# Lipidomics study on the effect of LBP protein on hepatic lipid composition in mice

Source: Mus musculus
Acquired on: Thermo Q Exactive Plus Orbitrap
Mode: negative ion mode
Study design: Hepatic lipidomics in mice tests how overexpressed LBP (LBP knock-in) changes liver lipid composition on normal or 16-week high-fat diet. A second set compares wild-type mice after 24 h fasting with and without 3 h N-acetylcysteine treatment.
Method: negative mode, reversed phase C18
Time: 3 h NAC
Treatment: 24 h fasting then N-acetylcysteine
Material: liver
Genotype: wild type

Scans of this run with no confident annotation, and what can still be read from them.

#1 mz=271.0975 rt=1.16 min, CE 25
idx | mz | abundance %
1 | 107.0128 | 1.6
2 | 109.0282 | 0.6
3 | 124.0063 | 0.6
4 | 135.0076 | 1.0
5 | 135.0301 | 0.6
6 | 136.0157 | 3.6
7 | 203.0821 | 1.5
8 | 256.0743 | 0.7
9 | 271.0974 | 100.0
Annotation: [M-H]- of C16H16O4; best candidate, uncertain: Angolensin (r), COc1ccc(C(C)C(=O)c2ccc(O)cc2O)cc1. Class: Stilbenes.
Possible structures for C16H16O4 [M-H]- (probability): Angolensin (r), COc1ccc(C(C)C(=O)c2ccc(O)cc2O)cc1, p=60%; none of these, p=40%

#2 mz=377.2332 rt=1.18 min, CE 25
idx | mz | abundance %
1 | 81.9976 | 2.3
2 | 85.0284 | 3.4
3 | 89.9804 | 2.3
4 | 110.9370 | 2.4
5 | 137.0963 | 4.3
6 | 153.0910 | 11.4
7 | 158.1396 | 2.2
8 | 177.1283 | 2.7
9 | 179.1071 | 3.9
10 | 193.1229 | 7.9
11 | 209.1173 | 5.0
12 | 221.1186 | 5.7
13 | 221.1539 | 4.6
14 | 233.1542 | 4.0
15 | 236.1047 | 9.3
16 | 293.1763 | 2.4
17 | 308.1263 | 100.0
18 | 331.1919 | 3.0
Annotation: Best ion formula, uncertain: C22H33O5-. A better scan would help confirm this. Some main peaks are unassigned, so the spectrum may be mixed.

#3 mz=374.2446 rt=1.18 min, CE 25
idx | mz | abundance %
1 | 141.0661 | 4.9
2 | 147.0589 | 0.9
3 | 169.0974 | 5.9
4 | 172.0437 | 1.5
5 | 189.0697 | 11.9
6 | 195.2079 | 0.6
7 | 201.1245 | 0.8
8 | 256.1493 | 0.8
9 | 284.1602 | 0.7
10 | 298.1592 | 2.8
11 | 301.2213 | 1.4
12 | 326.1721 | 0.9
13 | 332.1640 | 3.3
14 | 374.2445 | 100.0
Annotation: Best ion formula, uncertain: C21H32N3O3-. This ion alone may not settle the call.
